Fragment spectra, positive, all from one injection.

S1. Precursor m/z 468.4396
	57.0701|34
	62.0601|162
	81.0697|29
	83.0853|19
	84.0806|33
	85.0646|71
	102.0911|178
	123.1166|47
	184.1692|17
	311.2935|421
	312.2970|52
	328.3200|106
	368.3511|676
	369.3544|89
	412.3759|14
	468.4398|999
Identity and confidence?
Likely CCCCCCCCCCCCCCCCCC(=O)OCCN1C(C)(C)CC(O)CC1(C)C or a close isomer (C29H57NO3, [M+H]+). Class: Fatty Acyls. (p = 0.71). Retention time: 484 s.
Annotated peaks: 468.4398 C29H58NO3+ (precursor); 368.3511 C23H46NO2+ (loss of C6H12O); 328.3200 C20H42NO2+ (loss of C9H16O); 311.2935 C20H39O2+ (loss of C9H19NO); 123.1166 C9H15+; 102.0911 C5H12NO+; 85.0646 C5H9O+; 84.0806 C5H10N+; 81.0697 C6H9+; 62.0601 C2H8NO+; 57.0701 C4H9+
Ranked candidates for C29H57NO3 [M+H]+: 71% CCCCCCCCCCCCCCCCCC(=O)OCCN1C(C)(C)CC(O)CC1(C)C; 29% not listed

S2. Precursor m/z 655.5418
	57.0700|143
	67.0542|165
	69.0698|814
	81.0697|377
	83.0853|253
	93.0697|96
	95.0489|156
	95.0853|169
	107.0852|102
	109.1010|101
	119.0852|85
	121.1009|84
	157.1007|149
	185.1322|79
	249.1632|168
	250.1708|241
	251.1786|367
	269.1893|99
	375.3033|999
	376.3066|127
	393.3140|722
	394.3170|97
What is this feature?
Formula candidates: C46H71O2+ (93% of fragment height). If C46H71O2+: main product ions: 393.3140 C28H41O+, 375.3033 C28H39+, 269.1893 C19H25O+, 251.1786 C19H23+, 249.1632 C19H21+, 185.1322 C14H17+, 157.1007 C12H13+, 121.1009 C9H13+, 119.0852 C9H11+, 109.1010 C8H13+, 107.0852 C8H11+, 95.0853 C7H11+, 95.0489 C6H7O+, 93.0697 C7H9+, 83.0853 C6H11+, 81.0697 C6H9+, 69.0698 C5H9+, 67.0542 C5H7+, 57.0700 C4H9+. Retention time: 485 s.

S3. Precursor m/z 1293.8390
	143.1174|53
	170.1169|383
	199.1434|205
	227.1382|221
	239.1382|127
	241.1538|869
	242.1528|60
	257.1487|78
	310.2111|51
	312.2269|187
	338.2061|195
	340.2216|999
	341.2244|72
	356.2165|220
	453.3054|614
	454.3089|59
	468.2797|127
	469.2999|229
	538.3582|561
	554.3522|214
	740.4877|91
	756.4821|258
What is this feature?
Low-mass fragments fit 170.1169 C9H16NO2+, 143.1174 C7H15N2O+. Retention time: 482 s.

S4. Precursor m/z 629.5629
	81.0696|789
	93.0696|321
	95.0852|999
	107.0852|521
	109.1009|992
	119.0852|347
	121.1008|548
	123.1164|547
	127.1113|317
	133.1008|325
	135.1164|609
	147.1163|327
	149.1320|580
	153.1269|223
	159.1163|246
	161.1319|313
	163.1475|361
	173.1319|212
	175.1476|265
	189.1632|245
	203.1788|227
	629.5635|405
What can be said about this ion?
Formula candidates: C45H73O+ (100% of fragment height). The first would be C45H72O as [M+H]+. If C45H73O+: peaks explained: 203.1788 C15H23+, 189.1632 C14H21+, 175.1476 C13H19+, 173.1319 C13H17+, 163.1475 C12H19+, 161.1319 C12H17+, 159.1163 C12H15+, 153.1269 C10H17O+, 149.1320 C11H17+, 147.1163 C11H15+, 135.1164 C10H15+, 133.1008 C10H13+, 127.1113 C8H15O+, 123.1164 C9H15+, 121.1008 C9H13+, 119.0852 C9H11+, 109.1009 C8H13+, 107.0852 C8H11+, 95.0852 C7H11+, 93.0696 C7H9+, 81.0696 C6H9+. Retention time: 484 s.

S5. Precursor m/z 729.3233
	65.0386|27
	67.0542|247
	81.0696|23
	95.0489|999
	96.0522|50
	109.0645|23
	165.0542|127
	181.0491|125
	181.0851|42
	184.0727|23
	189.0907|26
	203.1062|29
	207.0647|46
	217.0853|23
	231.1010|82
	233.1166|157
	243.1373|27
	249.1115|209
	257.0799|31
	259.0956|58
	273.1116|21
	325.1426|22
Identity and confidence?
Tentative composition C42H49O11+. This ion alone may not settle the call. (p = 0.61). Retention time: 483 s.
Annotated peaks: 259.0956 C15H15O4+; 249.1115 C14H17O4+; 233.1166 C14H17O3+; 231.1010 C14H15O3+; 207.0647 C11H11O4+; 181.0851 C10H13O3+; 181.0491 C9H9O4+; 165.0542 C9H9O3+; 95.0489 C6H7O+; 67.0542 C5H7+

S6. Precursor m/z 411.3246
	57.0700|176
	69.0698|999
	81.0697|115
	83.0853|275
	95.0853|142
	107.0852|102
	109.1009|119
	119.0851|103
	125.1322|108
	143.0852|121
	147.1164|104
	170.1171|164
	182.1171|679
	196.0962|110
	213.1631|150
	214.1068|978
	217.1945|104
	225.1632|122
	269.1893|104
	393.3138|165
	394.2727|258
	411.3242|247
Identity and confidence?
Ion formula C28H43O2+; adduct and structure open. This scan alone may not settle the call. (p = 0.92). Retention time: 478 s.
Annotated peaks: 411.3242 C28H43O2+ (precursor); 393.3138 C28H41O+ (loss of H2O); 269.1893 C19H25O+ (loss of C9H18O); 225.1632 C17H21+ (loss of C11H22O2); 217.1945 C16H25+ (loss of C12H18O2); 213.1631 C16H21+ (loss of C12H22O2); 147.1164 C11H15+; 143.0852 C11H11+; 125.1322 C9H17+; 119.0851 C9H11+; 109.1009 C8H13+; 107.0852 C8H11+; 95.0853 C7H11+; 83.0853 C6H11+; 81.0697 C6H9+; 69.0698 C5H9+; 57.0700 C4H9+

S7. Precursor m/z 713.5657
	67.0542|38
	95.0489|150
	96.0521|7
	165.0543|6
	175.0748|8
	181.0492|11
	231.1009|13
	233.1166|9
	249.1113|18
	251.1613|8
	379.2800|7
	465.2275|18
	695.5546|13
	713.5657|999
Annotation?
Formula candidates: C40H77N2O8+ (82% of fragment height); C43H78NaO6+ (87% of fragment height). The first would be C40H76N2O8 as [M+H]+. If C40H77N2O8+: fragments: 695.5546 C40H75N2O7+, 379.2800 C18H39N2O6+, 249.1113 C14H17O4+, 233.1166 C14H17O3+, 231.1009 C14H15O3+, 181.0492 C9H9O4+, 175.0748 C11H11O2+, 165.0543 C9H9O3+, 95.0489 C6H7O+, 67.0542 C5H7+. Retention time: 480 s.

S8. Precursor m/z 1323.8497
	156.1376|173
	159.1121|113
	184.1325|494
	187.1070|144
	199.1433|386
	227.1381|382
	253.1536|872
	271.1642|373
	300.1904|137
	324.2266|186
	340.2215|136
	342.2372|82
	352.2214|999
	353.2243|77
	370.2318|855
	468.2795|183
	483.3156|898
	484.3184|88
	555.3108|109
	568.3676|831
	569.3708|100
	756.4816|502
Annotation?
Low-mass fragments fit 159.1121 C7H15N2O2+, 156.1376 C9H18NO+. Retention time: 478 s.

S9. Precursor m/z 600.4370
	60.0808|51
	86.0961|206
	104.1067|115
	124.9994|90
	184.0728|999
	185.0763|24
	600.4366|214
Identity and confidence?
Probably LPC 25:2 or its isomer PC O-25:2, C33H64NO7P, as [M+H-H2O]+. (p = 0.71). Retention time: 478 s.
Annotated peaks: 600.4366 C33H63NO6P+ (precursor); 184.0728 C5H15NO4P+; 124.9994 C2H6O4P+; 104.1067 C5H14NO+; 86.0961 C5H12N+; 60.0808 C3H10N+

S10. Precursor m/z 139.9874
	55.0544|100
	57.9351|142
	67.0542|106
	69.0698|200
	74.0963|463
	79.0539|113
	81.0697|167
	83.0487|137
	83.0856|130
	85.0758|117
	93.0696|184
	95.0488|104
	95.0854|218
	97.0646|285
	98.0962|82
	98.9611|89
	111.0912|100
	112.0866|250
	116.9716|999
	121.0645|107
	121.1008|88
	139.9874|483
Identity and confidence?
Likely inorganic or metal-containing ion. This scan alone may not settle the call. (p = 0.78). Retention time: 486 s.

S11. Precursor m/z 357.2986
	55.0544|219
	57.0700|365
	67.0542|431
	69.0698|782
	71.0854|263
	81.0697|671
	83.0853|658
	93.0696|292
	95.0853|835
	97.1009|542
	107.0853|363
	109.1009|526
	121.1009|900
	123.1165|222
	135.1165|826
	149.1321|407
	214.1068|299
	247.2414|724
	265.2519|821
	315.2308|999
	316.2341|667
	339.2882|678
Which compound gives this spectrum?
Ion formula C21H41O4+; adduct and structure open. Class: Glycerolipids. (p = 1.00). Retention time: 481 s.
Annotated peaks: 339.2882 C21H39O3+ (loss of H2O); 265.2519 C18H33O+ (loss of C3H8O3); 247.2414 C18H31+ (loss of C3H10O4); 149.1321 C11H17+; 135.1165 C10H15+; 123.1165 C9H15+; 121.1009 C9H13+; 109.1009 C8H13+; 107.0853 C8H11+; 97.1009 C7H13+; 95.0853 C7H11+; 93.0696 C7H9+; 83.0853 C6H11+; 81.0697 C6H9+; 71.0854 C5H11+; 69.0698 C5H9+; 67.0542 C5H7+; 57.0700 C4H9+; 55.0544 C4H7+

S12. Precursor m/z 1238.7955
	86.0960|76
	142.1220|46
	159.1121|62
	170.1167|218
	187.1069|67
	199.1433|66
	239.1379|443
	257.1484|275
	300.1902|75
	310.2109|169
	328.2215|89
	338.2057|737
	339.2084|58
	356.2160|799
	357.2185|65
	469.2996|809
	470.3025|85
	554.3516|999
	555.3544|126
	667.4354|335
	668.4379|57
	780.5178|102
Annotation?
Low-mass fragments fit 159.1121 C7H15N2O2+, 86.0960 C5H12N+. Retention time: 481 s.

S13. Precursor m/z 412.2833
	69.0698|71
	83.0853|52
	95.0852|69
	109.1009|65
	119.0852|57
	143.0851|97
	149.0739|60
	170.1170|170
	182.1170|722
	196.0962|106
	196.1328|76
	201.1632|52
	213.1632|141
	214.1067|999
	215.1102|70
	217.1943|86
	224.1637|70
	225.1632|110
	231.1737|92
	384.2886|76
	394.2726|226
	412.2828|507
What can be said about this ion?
Ion formula C26H38NO3+; adduct and structure open. Class: Prenol lipids. (p = 0.99). Retention time: 473 s.
Annotated peaks: 412.2828 C26H38NO3+ (precursor); 394.2726 C26H36NO2+ (loss of H2O); 384.2886 C25H38NO2+ (loss of CO); 231.1737 C16H23O+ (loss of C10H15NO2); 225.1632 C17H21+ (loss of C9H17NO3); 224.1637 C13H22NO2+ (loss of C13H16O); 217.1943 C16H25+ (loss of C10H13NO3); 213.1632 C16H21+ (loss of C10H17NO3); 201.1632 C15H21+; 196.1328 C11H18NO2+; 196.0962 C10H14NO3+; 182.1170 C10H16NO2+; 170.1170 C9H16NO2+; 143.0851 C11H11+; 119.0852 C9H11+; 109.1009 C8H13+; 95.0852 C7H11+; 83.0853 C6H11+; 69.0698 C5H9+

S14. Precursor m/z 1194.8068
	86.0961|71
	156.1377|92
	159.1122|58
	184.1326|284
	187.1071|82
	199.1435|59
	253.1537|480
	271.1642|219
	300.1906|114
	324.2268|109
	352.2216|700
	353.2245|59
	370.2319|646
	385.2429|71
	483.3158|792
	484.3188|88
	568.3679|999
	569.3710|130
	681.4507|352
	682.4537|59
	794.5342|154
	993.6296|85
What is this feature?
Low-mass fragments fit 159.1122 C7H15N2O2+, 156.1377 C9H18NO+, 86.0961 C5H12N+. Retention time: 483 s.

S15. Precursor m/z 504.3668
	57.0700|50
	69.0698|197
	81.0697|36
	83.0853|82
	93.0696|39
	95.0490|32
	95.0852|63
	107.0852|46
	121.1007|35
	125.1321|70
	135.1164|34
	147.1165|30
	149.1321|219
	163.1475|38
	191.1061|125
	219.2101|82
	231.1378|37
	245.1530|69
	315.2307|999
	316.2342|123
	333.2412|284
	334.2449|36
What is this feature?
Likely formula C30H46O5 ([M+NH4]+, ion C30H50NO5+). (p = 0.89). Retention time: 480 s.
Annotated peaks: 333.2412 C21H33O3+ (loss of C9H17NO2); 315.2307 C21H31O2+ (loss of C9H19NO3); 245.1530 C16H21O2+; 219.2101 C16H27+; 191.1061 C12H15O2+; 149.1321 C11H17+; 125.1321 C9H17+; 107.0852 C8H11+; 95.0852 C7H11+; 83.0853 C6H11+; 69.0698 C5H9+; 57.0700 C4H9+

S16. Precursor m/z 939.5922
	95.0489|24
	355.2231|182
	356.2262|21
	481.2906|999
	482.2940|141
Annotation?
Likely formula C28H42O5 ([2M+Na]+, ion C56H84NaO10+). Class: Prenol lipids. This ion alone may not settle the call. (p = 0.78). Retention time: 478 s.
Annotated peaks: 481.2906 C28H42NaO5+; 355.2231 C21H32NaO3+

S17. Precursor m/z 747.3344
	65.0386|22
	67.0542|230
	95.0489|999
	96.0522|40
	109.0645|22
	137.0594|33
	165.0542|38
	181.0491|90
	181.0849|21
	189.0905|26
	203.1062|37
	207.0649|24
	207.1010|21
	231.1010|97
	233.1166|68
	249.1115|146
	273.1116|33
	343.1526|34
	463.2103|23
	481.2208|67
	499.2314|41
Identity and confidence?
Tentative composition C42H51O12+. (p = 0.82). Retention time: 479 s.
Annotated peaks: 499.2314 C28H35O8+; 481.2208 C28H33O7+; 249.1115 C14H17O4+; 233.1166 C14H17O3+; 231.1010 C14H15O3+; 181.0491 C9H9O4+; 95.0489 C6H7O+; 67.0542 C5H7+

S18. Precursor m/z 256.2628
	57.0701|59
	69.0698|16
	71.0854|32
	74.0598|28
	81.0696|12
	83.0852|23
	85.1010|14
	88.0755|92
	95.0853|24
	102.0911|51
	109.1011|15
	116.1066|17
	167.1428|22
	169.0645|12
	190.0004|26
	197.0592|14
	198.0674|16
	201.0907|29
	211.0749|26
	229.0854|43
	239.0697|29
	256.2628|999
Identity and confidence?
Tentatively Palmitamide, CCCCCCCCCCCCCCCC(N)=O or a related isomer (C16H33NO, [M+H]+). Class: Fatty Acyls. (p = 0.58). Retention time: 480 s.
Annotated peaks: 256.2628 C16H34NO+ (precursor); 116.1066 C6H14NO+ (loss of C10H20); 109.1011 C8H13+ (loss of C8H21NO); 102.0911 C5H12NO+ (loss of C11H22); 95.0853 C7H11+ (loss of C9H23NO); 88.0755 C4H10NO+ (loss of C12H24); 85.1010 C6H13+ (loss of C10H21NO); 83.0852 C6H11+ (loss of C10H23NO); 81.0696 C6H9+ (loss of C10H25NO); 74.0598 C3H8NO+ (loss of C13H26); 71.0854 C5H11+ (loss of C11H23NO); 69.0698 C5H9+ (loss of C11H25NO); 57.0701 C4H9+ (loss of C12H25NO)
Ranked candidates for C16H33NO [M+H]+: 58% Palmitamide, CCCCCCCCCCCCCCCC(N)=O; 42% not listed

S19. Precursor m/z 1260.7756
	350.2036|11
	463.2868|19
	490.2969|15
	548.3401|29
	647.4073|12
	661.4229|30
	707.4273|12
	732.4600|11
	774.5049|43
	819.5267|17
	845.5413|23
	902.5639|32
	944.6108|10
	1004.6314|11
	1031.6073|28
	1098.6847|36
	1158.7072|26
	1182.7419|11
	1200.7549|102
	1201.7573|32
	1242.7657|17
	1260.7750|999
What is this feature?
Mass differences fit H2O to 1242.7657, C2H4O2 to 1200.7549. Retention time: 481 s.

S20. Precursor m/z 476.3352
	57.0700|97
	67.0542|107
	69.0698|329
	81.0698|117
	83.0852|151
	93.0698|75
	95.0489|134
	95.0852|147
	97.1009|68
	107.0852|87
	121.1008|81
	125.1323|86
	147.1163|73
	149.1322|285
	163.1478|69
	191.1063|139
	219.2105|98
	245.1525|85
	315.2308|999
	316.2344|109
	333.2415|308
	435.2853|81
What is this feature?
Tentative composition C28H46NO5+. Class: Prenol lipids. (p = 0.89). Retention time: 481 s.
Annotated peaks: 333.2415 C21H33O3+ (loss of C7H13NO2); 315.2308 C21H31O2+ (loss of C7H15NO3); 245.1525 C16H21O2+; 219.2105 C16H27+; 191.1063 C12H15O2+; 163.1478 C12H19+; 149.1322 C11H17+; 147.1163 C11H15+; 125.1323 C9H17+; 121.1008 C9H13+; 107.0852 C8H11+; 97.1009 C7H13+; 95.0852 C7H11+; 95.0489 C6H7O+; 93.0698 C7H9+; 83.0852 C6H11+; 81.0698 C6H9+; 69.0698 C5H9+; 67.0542 C5H7+; 57.0700 C4H9+

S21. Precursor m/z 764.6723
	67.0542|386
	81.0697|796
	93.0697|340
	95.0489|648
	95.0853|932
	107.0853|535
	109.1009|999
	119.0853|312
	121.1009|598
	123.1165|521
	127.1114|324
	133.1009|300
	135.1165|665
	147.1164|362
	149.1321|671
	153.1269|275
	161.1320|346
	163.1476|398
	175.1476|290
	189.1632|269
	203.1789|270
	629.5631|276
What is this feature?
Low-mass fragments fit 163.1476 C12H19+, 161.1320 C12H17+, 153.1269 C10H17O+, 149.1321 C11H17+, 147.1164 C11H15+, 135.1165 C10H15+, 133.1009 C10H13+, 127.1114 C8H15O+, 123.1165 C9H15+, 121.1009 C9H13+, 119.0853 C9H11+, 109.1009 C8H13+, 107.0853 C8H11+, 95.0853 C7H11+, 95.0489 C6H7O+, 93.0697 C7H9+, 81.0697 C6H9+, 67.0542 C5H7+. Retention time: 486 s.

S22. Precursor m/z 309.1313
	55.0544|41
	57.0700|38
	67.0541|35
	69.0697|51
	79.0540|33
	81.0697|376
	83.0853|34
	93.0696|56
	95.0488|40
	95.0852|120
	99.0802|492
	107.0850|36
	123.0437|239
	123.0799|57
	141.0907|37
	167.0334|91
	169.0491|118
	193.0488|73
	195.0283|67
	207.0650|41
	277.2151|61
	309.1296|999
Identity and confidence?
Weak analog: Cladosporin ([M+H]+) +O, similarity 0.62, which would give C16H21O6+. Formula candidates: C16H21O6+ (96% of fragment height). Low-mass fragments fit 169.0491 C8H9O4+, 141.0907 C8H13O2+, 123.0799 C8H11O+, 123.0437 C7H7O2+, 107.0850 C8H11+, 99.0802 C6H11O+, 95.0852 C7H11+, 95.0488 C6H7O+, 93.0696 C7H9+, 83.0853 C6H11+, 81.0697 C6H9+, 79.0540 C6H7+, 69.0697 C5H9+, 67.0541 C5H7+, 57.0700 C4H9+, 55.0544 C4H7+. Retention time: 475 s.

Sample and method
Source given for the study: Alternaria
Mass spectrometer: Q Exactive
Sample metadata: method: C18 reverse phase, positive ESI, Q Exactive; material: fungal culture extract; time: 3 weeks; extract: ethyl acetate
Project: Chemical and Genetic Fungal Diversity
